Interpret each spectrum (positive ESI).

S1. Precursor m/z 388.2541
> 50 %: [133.0860, 89.0598 [C4H9O2+]]
5–20 %: [371.2281 [C16H35O9+], 207.1382 [C13H19O2+], 177.1123 [C8H17O4+], 149.0962 [C10H13O+], 123.1169 [C9H15+], 123.0804, 95.0856 [C7H11+], 85.0286 [C4H5O2+]]
≤ 5 %: [283.1757, 221.1382, 208.1423, 189.1270, 161.1322, 147.1171, 135.1169, 119.0857, 113.0598, 107.0704, 87.0442 [C4H7O2+], 85.0648]
Interpretation: [M+NH4]+ of C16H34O9, probably Octaethylene glycol, OCCOCCOCCOCCOCCOCCOCCOCCO. Likely class: Organooxygen compounds. Elutes at 1.9 min.
Possible structures for C16H34O9 [M+NH4]+ (probability): 72% Octaethylene glycol, OCCOCCOCCOCCOCCOCCOCCOCCO; 28% not listed

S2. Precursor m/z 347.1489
> 50 %: [211.0755 [C14H11O2+]]
5–20 %: [311.1265 [C19H19O4+], 293.1167 [C19H17O3+], 275.1063 [C19H15O2+], 257.0961 [C19H13O+], 253.0861 [C16H13O3+], 251.1067 [C17H15O2+], 225.0913 [C15H13O2+], 196.0065]
≤ 5 %: [283.1537, 269.1172 [C17H17O3+], 265.1197, 249.0913, 247.1117, 233.0950, 212.0788, 185.0809 [C9H13O4+], 183.0808, 99.0441, 95.0493]
Interpretation: Tentatively Oc1ccc2cc1-c1cc(ccc1O)CC(O)C(O)CC(O)C(O)C2 or a related isomer (C19H22O6, [M+H]+). Elutes at 1.9 min.
Possible structures for C19H22O6 [M+H]+ (probability): 35% Oc1ccc2cc1-c1cc(ccc1O)CC(O)C(O)CC(O)C(O)C2; 11% Oc1ccc2cc1-c1cc(ccc1O)CC(O)C(O)C(O)CC(O)C2; 54% not listed

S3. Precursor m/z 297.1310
> 50 %: [297.1303 [C13H22NaO6+ (precursor)]]
5–20 %: [279.1217 [C13H20NaO5+], 250.9382, 239.1253 [C11H20NaO4+], 237.1114, 232.9279, 165.0893 [C8H14NaO2+], 155.0317 [C5H8NaO4+], 133.0646 [C9H9O+], 109.0648 [C7H9O+], 99.0441 [C5H7O2+], 95.0492 [C6H7O+]]
≤ 5 %: [181.0495, 153.0918 [C9H13O2+], 151.0756 [C9H11O2+], 149.0961 [C10H13O+], 137.0590 [C8H9O2+], 125.0597 [C7H9O2+], 123.0800, 111.0804 [C7H11O+], 111.0442 [C6H7O2+], 109.1010 [C8H13+], 107.0492 [C7H7O+], 97.0647 [C6H9O+], 95.0854 [C7H11+], 84.9597, 81.0700 [C6H9+], 71.0494 [C4H7O+]]
Interpretation: Ion formula probably C13H22NaO6+. Elutes at 1.9 min.

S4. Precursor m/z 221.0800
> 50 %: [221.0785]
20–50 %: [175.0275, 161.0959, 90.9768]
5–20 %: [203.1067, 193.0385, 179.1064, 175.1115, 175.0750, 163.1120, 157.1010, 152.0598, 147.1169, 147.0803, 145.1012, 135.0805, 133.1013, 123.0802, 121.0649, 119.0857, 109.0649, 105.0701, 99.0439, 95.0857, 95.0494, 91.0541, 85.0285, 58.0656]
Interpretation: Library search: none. No confident formula. Losses from the precursor: CH2O2 to 175.0750, C2H2O3 to 147.0803. Small ions: 145.1012 C11H13+, 119.0857 C9H11+, 105.0701 C8H9+, 95.0857 C7H11+, 91.0541 C7H7+, 85.0285 C4H5O2+, 58.0656 C3H8N+. Elutes at 1.9 min.

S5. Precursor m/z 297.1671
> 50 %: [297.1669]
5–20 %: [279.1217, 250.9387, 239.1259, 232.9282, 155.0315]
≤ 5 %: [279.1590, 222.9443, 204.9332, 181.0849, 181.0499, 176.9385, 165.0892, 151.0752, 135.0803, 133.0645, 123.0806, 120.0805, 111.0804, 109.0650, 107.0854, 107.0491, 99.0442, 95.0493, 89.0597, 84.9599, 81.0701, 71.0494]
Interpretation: Reads as inorganic or metal-containing ion. A better scan would help confirm this. Elutes at 1.9 min.

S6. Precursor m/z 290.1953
> 50 %: [255.1228, 237.1122, 209.1540 [C13H21O2+], 183.1019, 139.0391 [C7H7O3+], 123.0443 [C7H7O2+], 99.0441 [C5H7O2+]]
20–50 %: [290.1973 [C14H28NO5+ (precursor)], 227.1280 [C12H19O4+], 219.1025, 209.1182 [C12H17O3+], 195.1019 [C11H15O3+], 191.1063 [C12H15O2+], 177.0913 [C11H13O2+], 169.0864, 165.0912, 158.1178 [C8H16NO2+], 153.0911 [C9H13O2+], 149.0963 [C10H13O+], 135.0805, 127.0756 [C7H11O2+], 125.0596 [C7H9O2+], 123.0807, 109.1012 [C8H13+], 109.0651 [C7H9O+], 107.0855 [C8H11+], 95.0857 [C7H11+], 95.0492 [C6H7O+]]
Interpretation: Ion formula probably C14H28NO5+. A better scan would help confirm this. Elutes at 1.9 min.

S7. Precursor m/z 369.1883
> 50 %: [369.1888 [C19H29O7+ (precursor)]]
5–20 %: [351.1775, 207.1385 [C13H19O2+], 189.1269 [C13H17O+], 149.0960 [C10H13O+], 95.0857 [C7H11+], 95.0490 [C6H7O+]]
≤ 5 %: [191.1429 [C13H19O+], 189.1120 [C9H17O4+], 181.1228 [C11H17O2+], 163.1120 [C11H15O+], 161.1320 [C12H17+], 155.1066 [C9H15O2+], 151.1118 [C10H15O+], 147.1166 [C11H15+], 140.0683, 139.0496, 137.0964 [C9H13O+], 135.1169 [C10H15+], 127.1118 [C8H15O+], 123.1169 [C9H15+], 123.0805, 121.1013, 119.0852 [C9H11+], 109.1011 [C8H13+], 109.0649 [C7H9O+], 99.0440 [C5H7O2+], 85.0285 [C4H5O2+]]
Interpretation: Ion formula probably C19H29O7+. A better scan would help confirm this. Elutes at 1.9 min.

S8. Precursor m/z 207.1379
> 50 %: [207.1381 [C13H19O2+ (precursor)], 149.0963 [C10H13O+], 123.1169 [C9H15+], 85.0286 [C4H5O2+], 84.9599]
20–50 %: [189.1274 [C13H17O+], 147.1169 [C11H15+], 143.9969, 119.0856 [C9H11+], 107.0856 [C8H11+], 105.0700 [C8H9+], 102.9703]
5–20 %: [171.1016, 165.1275 [C11H17O+], 161.0963 [C11H13O+], 151.0757 [C9H11O2+], 147.0805 [C10H11O+], 145.1013 [C11H13+], 143.1067 [C8H15O2+], 131.0855 [C10H11+], 125.9864, 125.0596 [C7H9O2+], 123.0806, 121.1012, 120.9812, 109.1013 [C8H13+], 109.0649 [C7H9O+], 81.0700 [C6H9+]]
Interpretation: Ion C13H19O2+, likely [M+H]+ of C13H18O2; structure open. Elutes at 1.9 min.

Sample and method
Sample origin: Homo sapiens
MS platform: Q Exactive
Extract: ethanol-water (9:1)
Material: nasal cavity
Clinical group: healthy
Method: C18 positive ESI, Q Exactive
Data set: Amerindians UrbanizationGradient
